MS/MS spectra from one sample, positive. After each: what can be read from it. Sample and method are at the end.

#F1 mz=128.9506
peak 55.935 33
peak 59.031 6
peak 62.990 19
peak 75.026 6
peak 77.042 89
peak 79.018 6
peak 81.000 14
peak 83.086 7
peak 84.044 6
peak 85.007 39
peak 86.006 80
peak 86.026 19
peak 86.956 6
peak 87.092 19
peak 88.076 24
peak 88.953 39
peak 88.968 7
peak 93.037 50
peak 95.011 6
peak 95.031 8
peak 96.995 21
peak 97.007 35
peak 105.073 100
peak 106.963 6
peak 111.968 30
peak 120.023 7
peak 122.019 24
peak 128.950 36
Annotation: Best ion formula, uncertain: C2H3Cl2O2+. This spectrum alone may not be enough to confirm it. Some main peaks are unassigned, so the spectrum may be mixed. It comes off at 5.4 min.

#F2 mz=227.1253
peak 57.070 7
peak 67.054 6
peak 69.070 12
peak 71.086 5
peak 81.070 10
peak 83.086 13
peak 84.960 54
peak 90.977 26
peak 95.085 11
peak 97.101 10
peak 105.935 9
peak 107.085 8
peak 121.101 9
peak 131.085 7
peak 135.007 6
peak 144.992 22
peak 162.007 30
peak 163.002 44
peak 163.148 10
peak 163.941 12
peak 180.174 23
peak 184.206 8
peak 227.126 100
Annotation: Best ion formula, uncertain: C10H20NaO4+. A better scan would help confirm this. Some main peaks are unassigned, so the spectrum may be mixed. It comes off at 5.4 min.

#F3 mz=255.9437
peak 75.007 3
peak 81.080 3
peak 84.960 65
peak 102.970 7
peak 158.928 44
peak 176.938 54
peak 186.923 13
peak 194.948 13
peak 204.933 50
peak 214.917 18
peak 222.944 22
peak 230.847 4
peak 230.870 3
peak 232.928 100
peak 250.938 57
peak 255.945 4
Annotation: Likely inorganic or metal-containing ion. Confidence 0.80. It comes off at 5.4 min.

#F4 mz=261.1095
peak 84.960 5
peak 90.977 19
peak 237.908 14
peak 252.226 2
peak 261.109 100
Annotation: Likely inorganic or metal-containing ion. A better scan would help confirm this. Confidence 0.78. It comes off at 5.4 min.

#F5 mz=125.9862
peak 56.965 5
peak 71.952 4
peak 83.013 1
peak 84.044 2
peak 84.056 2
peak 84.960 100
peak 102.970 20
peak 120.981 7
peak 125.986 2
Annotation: Probably not a sample metabolite as such: calcium adduct ion, CaC3H4NO2+. Confidence 0.65. It comes off at 5.5 min.

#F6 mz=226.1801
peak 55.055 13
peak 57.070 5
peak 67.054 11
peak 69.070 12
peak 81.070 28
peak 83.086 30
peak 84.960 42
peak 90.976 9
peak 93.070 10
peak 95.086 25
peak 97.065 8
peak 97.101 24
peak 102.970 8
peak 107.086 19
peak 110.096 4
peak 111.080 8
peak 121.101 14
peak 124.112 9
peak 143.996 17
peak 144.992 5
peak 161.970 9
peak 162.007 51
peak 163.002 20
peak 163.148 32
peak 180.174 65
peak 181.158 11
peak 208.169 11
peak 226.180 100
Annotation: Best ion formula, uncertain: C13H24NO2+. Confidence 0.80. It comes off at 5.5 min.
Annotated peaks: 55.055 C4H7+ | 57.070 C4H9+ | 67.054 C5H7+ | 69.070 C5H9+ | 81.070 C6H9+ | 83.086 C6H11+ | 93.070 C7H9+ | 95.086 C7H11+ | 97.065 C6H9O+ | 97.101 C7H13+ | 107.086 C8H11+ | 110.096 C7H12N+ | 111.080 C7H11O+ | 121.101 C9H13+ | 124.112 C8H14N+ | 163.148 C12H19+ (CH5NO2 lost) | 180.174 C12H22N+ (CH2O2 lost) | 181.158 C12H21O+ (CH3NO lost) | 208.169 C13H22NO+ (H2O lost) | 226.180 precursor

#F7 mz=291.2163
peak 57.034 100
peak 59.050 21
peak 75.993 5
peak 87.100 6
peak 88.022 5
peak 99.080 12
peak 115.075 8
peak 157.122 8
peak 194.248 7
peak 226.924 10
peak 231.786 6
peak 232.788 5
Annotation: Ion C15H31O5+, likely [M+H]+ of C15H30O5; structure open. Class: Organooxygen compounds. Confidence 0.89. It comes off at 5.5 min.
Candidates, with the chance of each: C=CCOCC(C)OCC(C)OCC(C)OCC(C)O as [M+H]+: 0.34 | 2-[2-[2-(2-prop-2-enoxypropoxy)propoxy]propoxy]propan-1-ol, C=CCOC(C)COC(C)COC(C)COC(C)CO as [M+H]+: 0.12 | PPG (5), CC(O)COC(C)COC(C)COC(C)COC(C)CO as [M+H-H2O]+: 0.07 | other: 0.47
Annotated peaks: 57.034 C3H5O+ | 59.050 C3H7O+ | 99.080 C6H11O+ | 115.075 C6H11O2+ | 157.122 C9H17O2+

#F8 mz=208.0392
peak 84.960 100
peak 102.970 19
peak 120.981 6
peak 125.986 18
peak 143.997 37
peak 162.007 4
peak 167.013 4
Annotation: Probably not a sample metabolite as such: calcium adduct ion, CaC7H10N3O2+. Confidence 0.80. It comes off at 5.5 min.

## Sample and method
Source given for the study: food fermentation metagenome
Instrument: Q Exactive
Preparation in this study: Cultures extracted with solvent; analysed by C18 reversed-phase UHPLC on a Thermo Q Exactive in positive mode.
Method: C18 RP-UHPLC positive, Q Exactive
Project: cheese cultures - Jan 2018
